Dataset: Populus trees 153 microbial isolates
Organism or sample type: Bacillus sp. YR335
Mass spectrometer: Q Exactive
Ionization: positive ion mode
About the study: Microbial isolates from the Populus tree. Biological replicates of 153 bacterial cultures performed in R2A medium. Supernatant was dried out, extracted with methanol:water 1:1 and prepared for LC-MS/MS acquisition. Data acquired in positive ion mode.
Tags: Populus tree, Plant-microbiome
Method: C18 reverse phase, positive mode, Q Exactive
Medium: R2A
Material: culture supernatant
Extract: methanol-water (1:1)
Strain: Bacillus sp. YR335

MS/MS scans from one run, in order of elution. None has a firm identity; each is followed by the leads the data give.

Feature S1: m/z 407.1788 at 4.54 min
115.075 : 2
120.042 : 2
120.081 : 2
121.026 : 12 (C5H6NaO2+)
154.084 : 4 (C6H13NNaO2+)
206.115 : 16 (C10H17NNaO2+)
208.095 : 6 (C9H15NNaO3+)
232.094 : 4
249.121 : 2
250.105 : 44 (C11H17NNaO4+)
251.109 : 3
251.137 : 32 (C11H20N2NaO3+)
252.140 : 2
267.168 : 1
294.131 : 2
335.194 : 3
338.138 : 2
345.179 : 1
362.124 : 3
363.189 : 100 (C17H28N2NaO5+)
364.193 : 10
407.179 : 11 (C18H28N2NaO7+ precursor)
Result: C18H28N2NaO7+; most likely C18H28N2O7 as [M+Na]+. No structure assigned.

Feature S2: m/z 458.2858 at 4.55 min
114.055 : 4
116.071 : 1
118.086 : 2
168.102 : 2
168.139 : 2
182.118 : 22 (C10H16NO2+)
183.121 : 2
200.128 : 12 (C10H18NO3+)
210.113 : 1
214.107 : 3
214.144 : 4 (C11H20NO3+)
228.123 : 100 (C11H18NO4+)
229.127 : 7
231.170 : 7 (C11H23N2O3+)
281.186 : 1
282.134 : 2
300.144 : 6 (C14H22NO6+)
326.180 : 2
327.192 : 17 (C16H27N2O5+)
328.195 : 1
341.207 : 3
Result: C22H40N3O7+; most likely C22H39N3O7 as [M+H]+. No structure assigned. Likely class: Carboxylic acids and derivatives.

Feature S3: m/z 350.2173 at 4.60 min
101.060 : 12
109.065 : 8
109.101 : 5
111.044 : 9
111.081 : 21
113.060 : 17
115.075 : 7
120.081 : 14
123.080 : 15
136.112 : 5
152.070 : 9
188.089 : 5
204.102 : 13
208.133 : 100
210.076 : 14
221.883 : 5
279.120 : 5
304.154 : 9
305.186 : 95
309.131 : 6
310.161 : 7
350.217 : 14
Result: Small ions: 136.112 C9H14N+, 123.080 C8H11O+, 115.075 C6H11O2+, 113.060 C6H9O2+, 111.081 C7H11O+, 111.044 C6H7O2+, 109.101 C8H13+, 109.065 C7H9O+, 101.060 C5H9O2+.

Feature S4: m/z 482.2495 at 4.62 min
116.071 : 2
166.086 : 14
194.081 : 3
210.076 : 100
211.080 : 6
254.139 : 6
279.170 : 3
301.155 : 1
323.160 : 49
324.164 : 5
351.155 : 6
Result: Tentative formulas, best first: C23H36N3O8+ (94% of fragment height).

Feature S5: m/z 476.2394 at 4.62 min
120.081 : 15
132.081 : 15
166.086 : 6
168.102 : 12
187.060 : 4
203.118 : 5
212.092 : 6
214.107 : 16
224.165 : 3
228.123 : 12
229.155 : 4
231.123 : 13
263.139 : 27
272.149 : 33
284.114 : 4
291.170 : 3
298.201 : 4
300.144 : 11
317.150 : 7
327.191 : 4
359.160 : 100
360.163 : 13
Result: Tentative formulas, best first: C24H34N3O7+ (95% of fragment height). Small ions: 132.081 C9H10N+.

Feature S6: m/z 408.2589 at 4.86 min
101.060 : 73 (C5H9O2+)
109.065 : 36 (C7H9O+)
111.080 : 46 (C7H11O+)
113.060 : 76 (C6H9O2+)
115.075 : 72 (C6H11O2+)
123.080 : 100 (C8H11O+)
125.060 : 26 (C7H9O2+)
131.070 : 39 (C6H11O3+)
137.096 : 33 (C9H13O+)
141.091 : 19 (C8H13O2+)
155.107 : 19 (C9H15O2+)
226.159 : 30
250.134 : 38
251.081 : 25
253.152 : 54
264.123 : 19
279.077 : 57
296.148 : 41
363.189 : 40
363.218 : 23
364.192 : 26
408.259 : 22 (C19H38NO8+ precursor)
Result: Tentative composition C19H38NO8+. A better scan would help confirm this.

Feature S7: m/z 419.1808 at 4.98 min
120.081 : 21
132.102 : 30 (C6H14NO2+)
168.029 : 4
170.096 : 7 (C12H12N+)
180.138 : 3
196.076 : 8 (C13H10NO+)
198.091 : 77 (C13H12NO+)
199.095 : 6
214.086 : 39 (C13H12NO2+)
216.102 : 20 (C13H14NO2+)
226.144 : 7 (C12H20NO3+)
232.097 : 18 (C13H14NO3+)
242.081 : 17 (C14H12NO3+)
254.139 : 14 (C13H20NO4+)
260.092 : 100 (C14H14NO4+)
261.095 : 7
311.175 : 7 (C19H23N2O2+)
328.155 : 7 (C19H22NO4+)
329.186 : 6 (C19H25N2O3+)
373.176 : 28 (C20H25N2O5+)
374.179 : 4
401.207 : 25
Result: C21H27N2O7+; most likely C21H26N2O7 as [M+H]+. No structure assigned. Likely class: Carboxylic acids and derivatives.

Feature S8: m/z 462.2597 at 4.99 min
112.112 : 25 (C7H14N+)
120.081 : 100
121.084 : 4
123.081 : 3
132.102 : 3
146.097 : 7 (C10H12N+)
156.102 : 7 (C8H14NO2+)
184.076 : 3
188.144 : 3
190.086 : 22 (C11H12NO2+)
218.082 : 2
231.186 : 2
259.181 : 41 (C16H23N2O+)
260.184 : 6
271.202 : 6 (C14H27N2O3+)
287.175 : 7 (C17H23N2O2+)
303.170 : 83 (C17H23N2O3+)
304.174 : 11
319.144 : 5
331.166 : 5 (C18H23N2O4+)
375.166 : 3
444.177 : 3
Result: C24H36N3O6+; most likely C24H35N3O6 as [M+H]+. No structure assigned.

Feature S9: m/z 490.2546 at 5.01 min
114.055 : 2
120.081 : 2
123.080 : 2
138.091 : 3
166.086 : 4
182.118 : 9 (C10H16NO2+)
184.097 : 2
194.081 : 2
212.092 : 7 (C10H14NO4+)
228.123 : 11 (C11H18NO4+)
229.127 : 1
229.155 : 1
263.139 : 30 (C14H19N2O3+)
264.143 : 2
313.155 : 2
325.176 : 1
359.160 : 100 (C19H23N2O5+)
360.164 : 13
Result: C25H36N3O7+; most likely C25H35N3O7 as [M+H]+. No structure assigned.

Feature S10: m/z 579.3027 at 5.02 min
111.080 : 3
113.060 : 3
115.075 : 4
120.081 : 4
123.081 : 7 (C8H11O+)
126.055 : 3
182.117 : 3
210.076 : 4 (C10H12NO4+)
210.113 : 5 (C11H16NO3+)
226.108 : 71 (C11H16NO4+)
227.112 : 4
229.155 : 36 (C11H21N2O3+)
284.113 : 7 (C13H18NO6+)
295.165 : 10 (C15H23N2O4+)
323.160 : 100 (C16H23N2O5+)
324.164 : 11
326.208 : 14 (C16H28N3O4+)
351.134 : 5
351.155 : 96 (C17H23N2O6+)
352.158 : 10
359.160 : 24 (C19H23N2O5+)
365.442 : 3
Result: C28H43N4O9+; most likely C28H42N4O9 as [M+H]+. No structure assigned.

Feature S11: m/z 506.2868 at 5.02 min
111.080 : 2
113.060 : 3
114.055 : 2
120.081 : 10
123.081 : 3
132.102 : 4
182.118 : 17 (C10H16NO2+)
216.102 : 25 (C13H14NO2+)
217.133 : 3
228.123 : 10 (C11H18NO4+)
228.160 : 5 (C12H22NO3+)
234.112 : 7 (C13H16NO3+)
244.097 : 8 (C14H14NO3+)
245.186 : 5 (C12H25N2O3+)
262.108 : 100 (C14H16NO4+)
263.111 : 6
263.139 : 5 (C14H19N2O3+)
341.207 : 21 (C17H29N2O5+)
342.211 : 3
350.205 : 5
359.160 : 14 (C19H23N2O5+)
375.192 : 6 (C20H27N2O5+)
Result: C26H40N3O7+; most likely C26H39N3O7 as [M+H]+. No structure assigned.

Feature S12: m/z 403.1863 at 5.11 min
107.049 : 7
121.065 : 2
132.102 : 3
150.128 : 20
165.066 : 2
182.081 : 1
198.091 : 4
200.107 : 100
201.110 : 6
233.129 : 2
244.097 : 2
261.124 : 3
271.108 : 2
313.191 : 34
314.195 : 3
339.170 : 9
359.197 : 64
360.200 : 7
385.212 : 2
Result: Tentative formulas, best first: C21H27N2O6+ (85% of fragment height). The first would be C21H26N2O6 as [M+H]+. Under C21H27N2O6+: assigned ions: 359.197 C20H27N2O4+, 339.170 C20H23N2O3+, 313.191 C19H25N2O2+, 200.107 C13H14NO+, 150.128 C10H16N+, 107.049 C7H7O+. Neutral losses: CO2 to 359.197, C8H13NO5 to 200.107.

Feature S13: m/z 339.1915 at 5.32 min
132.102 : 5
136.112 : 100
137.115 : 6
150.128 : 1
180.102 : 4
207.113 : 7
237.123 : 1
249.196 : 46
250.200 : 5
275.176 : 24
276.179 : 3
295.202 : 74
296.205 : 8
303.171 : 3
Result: Tentative formulas, best first: C17H27N2O5+ (82% of fragment height). Under C17H27N2O5+: main product ions: 295.202 C16H27N2O3+, 275.176 C16H23N2O2+, 249.196 C15H25N2O+, 207.113 C11H15N2O2+, 136.112 C9H14N+, 132.102 C6H14NO2+. Neutral losses: CO2 to 295.202, CH2O2 + H2O to 275.176, C8H13NO5 to 136.112.

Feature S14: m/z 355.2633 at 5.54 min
105.070 : 3 (C8H9+)
107.086 : 3 (C8H11+)
109.101 : 3 (C8H13+)
123.080 : 4 (C8H11O+)
133.101 : 3 (C10H13+)
135.117 : 4 (C10H15+)
145.101 : 4 (C11H13+)
147.117 : 5 (C11H15+)
159.117 : 19 (C12H15+)
161.133 : 5 (C12H17+)
173.133 : 5 (C13H17+)
175.148 : 4 (C13H19+)
185.133 : 3 (C14H17+)
193.122 : 3 (C12H17O2+)
196.133 : 7
199.148 : 5 (C15H19+)
213.164 : 5 (C16H21+)
273.185 : 3 (C18H25O2+)
308.900 : 7
319.242 : 4 (C24H31+)
337.253 : 11 (C24H33O+)
355.263 : 100 (C24H35O2+ precursor)
Result: C24H35O2+; most likely C24H38O4 as [M+H-2H2O]+. No structure assigned. Likely class: Steroids and steroid derivatives.

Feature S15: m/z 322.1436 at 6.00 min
107.049 : 2 (C7H7O+)
119.049 : 3 (C8H7O+)
123.044 : 5 (C7H7O2+)
147.044 : 5 (C9H7O2+)
156.081 : 1
157.089 : 3
158.097 : 26 (C11H12N+)
159.100 : 2
165.055 : 9 (C9H9O3+)
166.058 : 1
169.088 : 1
170.097 : 3 (C12H12N+)
182.096 : 1 (C13H12N+)
198.091 : 2 (C13H12NO+)
216.102 : 2 (C13H14NO2+)
276.139 : 10 (C19H18NO+)
277.142 : 1
322.144 : 100 (C20H20NO3+ precursor)
Result: C20H20NO3+; most likely C20H19NO3 as [M+H]+. No structure assigned.
Structure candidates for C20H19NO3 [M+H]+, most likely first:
  Cc1ccc(-c2ccccc2)n1C(Cc1ccc(O)cc1)C(=O)O 34%
  other 66%

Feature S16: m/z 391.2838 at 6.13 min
105.070 : 6 (C8H9+)
107.086 : 3
123.080 : 3
131.085 : 3
133.101 : 4 (C10H13+)
145.101 : 5 (C11H13+)
147.117 : 4 (C11H15+)
149.024 : 6 (C8H5O3+)
159.117 : 22 (C12H15+)
161.133 : 5 (C12H17+)
173.133 : 5 (C13H17+)
199.148 : 5 (C15H19+)
213.164 : 4
315.232 : 2
319.242 : 6 (C24H31+)
337.253 : 18 (C24H33O+)
338.256 : 3
355.263 : 100 (C24H35O2+)
356.267 : 15
373.274 : 40 (C24H37O3+)
374.277 : 6
391.284 : 3 (C24H39O4+ precursor)
Result: Likely cholic acid, CC(CCC(=O)O)C1CCC2C3C(O)CC4CC(O)CCC4(C)C3CC(O)C12C or a close isomer (C24H40O5, [M+H-H2O]+). Likely class: Steroids and steroid derivatives.
Structure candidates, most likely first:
  cholic acid, CC(CCC(=O)O)C1CCC2C3C(O)CC4CC(O)CCC4(C)C3CC(O)C12C as [M+H-H2O]+ 36%
  CC(CCC(=O)O)C1CCC2C3CCC4CC(O)CCC4(C)C34OC4CC12C as [M+H]+ 4%
  3beta-Hydroxy-11-oxo-5beta-cholan-24-oic Acid, CC(CCC(=O)O)C1CCC2C3CCC4CC(O)CCC4(C)C3C(=O)CC12C as [M+H]+ 4%
  CC(CCC(=O)O)C1CCC2C3C(O)CC4CC(O)CCC4(C)C3C(O)CC12C as [M+H-H2O]+ 4%
  3alpha,12alpha,15alpha-Trihydroxy-5beta-cholan-24-oic Acid, CC(CCC(=O)O)C1CC(O)C2C3CCC4CC(O)CCC4(C)C3CC(O)C12C as [M+H-H2O]+ 4%
  other 48%

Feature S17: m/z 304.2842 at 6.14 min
118.086 : 1 (C5H12NO2+)
122.081 : 3 (C4H12NO3+)
123.080 : 1 (C8H11O+)
256.264 : 11 (C16H34NO+)
257.267 : 1
263.126 : 1
263.162 : 1
286.274 : 1 (C17H36NO2+)
304.285 : 100 (C17H38NO3+ precursor)
Result: [M+H]+ of C17H37NO3; a weak lead is N,N-bis(2-hydroxyethyl)tridecan-1-amine oxide, CCCCCCCCCCCCC[N+]([O-])(CCO)CCO or something close to it. Likely class: Organonitrogen compounds.
Structure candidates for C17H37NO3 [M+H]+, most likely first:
  N,N-bis(2-hydroxyethyl)tridecan-1-amine oxide, CCCCCCCCCCCCC[N+]([O-])(CCO)CCO 69%
  other 31%

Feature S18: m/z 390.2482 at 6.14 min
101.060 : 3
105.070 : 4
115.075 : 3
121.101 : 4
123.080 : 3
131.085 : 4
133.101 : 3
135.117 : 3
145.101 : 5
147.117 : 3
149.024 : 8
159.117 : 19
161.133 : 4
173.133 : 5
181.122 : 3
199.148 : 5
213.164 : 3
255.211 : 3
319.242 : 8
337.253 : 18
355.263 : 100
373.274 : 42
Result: Tentative composition C19H36NO7+. A better scan would help confirm this. Much of the strong signal is not assigned to this ion.

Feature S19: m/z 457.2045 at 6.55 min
109.065 : 3
111.081 : 4
113.060 : 3
121.062 : 28 (C6H10NaO+)
123.042 : 60 (C5H8NaO2+)
123.080 : 8 (C8H11O+)
137.057 : 100 (C6H10NaO2+)
138.060 : 4
164.081 : 16
165.052 : 8 (C7H10NaO3+)
179.068 : 9 (C8H12NaO3+)
193.083 : 15 (C9H14NaO3+)
197.079 : 22 (C8H14NaO4+)
209.077 : 3
237.109 : 4
251.126 : 3
253.105 : 6 (C11H18NaO5+)
267.120 : 9 (C12H20NaO5+)
314.855 : 4
327.141 : 10 (C14H24NaO7+)
395.233 : 3
457.205 : 7 (C20H34NaO10+ precursor)
Result: C20H34NaO10+; most likely C20H34O10 as [M+Na]+. No structure assigned.

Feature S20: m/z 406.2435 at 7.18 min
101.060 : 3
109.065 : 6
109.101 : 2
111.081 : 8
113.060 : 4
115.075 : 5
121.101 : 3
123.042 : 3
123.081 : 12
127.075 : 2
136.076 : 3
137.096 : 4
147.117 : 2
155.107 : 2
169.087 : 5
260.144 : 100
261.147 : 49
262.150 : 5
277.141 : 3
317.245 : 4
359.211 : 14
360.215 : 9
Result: Tentative composition C19H36NO8+. A better scan would help confirm this.

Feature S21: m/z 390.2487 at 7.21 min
101.060 : 11 (C5H9O2+)
107.085 : 11 (C8H11+)
109.065 : 15 (C7H9O+)
109.101 : 9 (C8H13+)
111.080 : 11 (C7H11O+)
113.060 : 20 (C6H9O2+)
115.075 : 12 (C6H11O2+)
123.080 : 21 (C8H11O+)
125.096 : 4 (C8H13O+)
133.101 : 4
139.075 : 6 (C8H11O2+)
141.091 : 9 (C8H13O2+)
149.023 : 16 (C8H5O3+)
153.091 : 6 (C9H13O2+)
157.086 : 6 (C8H13O3+)
167.106 : 5 (C10H15O2+)
169.086 : 19 (C9H13O3+)
276.003 : 4
339.793 : 6
349.162 : 7
349.235 : 100
350.238 : 11
Result: Tentative composition C19H36NO7+. A better scan would help confirm this.

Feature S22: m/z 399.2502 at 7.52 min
101.060 : 4
101.096 : 15 (C6H13O+ (piece *CCOCCCC))
109.101 : 7 (C8H13+)
111.044 : 4 (C6H7O2+)
111.080 : 4 (C7H11O+)
113.060 : 7 (C6H9O2+)
115.076 : 4
121.101 : 5 (C9H13+)
123.042 : 9
123.081 : 11 (C8H11O+)
137.096 : 7 (C9H13O+)
143.011 : 19 (C2H8O5P+)
199.073 : 100 (C6H16O5P+)
200.077 : 6
209.079 : 4
296.295 : 9
299.162 : 21 (C12H28O6P+ (piece *OP(=O)(OCCOCCCC)OCCOCCCC))
314.927 : 4
314.941 : 5
314.957 : 4
314.973 : 4
363.290 : 4
Result: Likely Tri(butoxyethyl)phosphate, CCCCOCCOP(=O)(OCCOCCCC)OCCOCCCC (C18H39O7P, [M+H]+). Likely class: Organic phosphoric acids and derivatives.
Structure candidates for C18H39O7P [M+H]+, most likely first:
  Tri(butoxyethyl)phosphate, CCCCOCCOP(=O)(OCCOCCCC)OCCOCCCC 89%
  other 11%
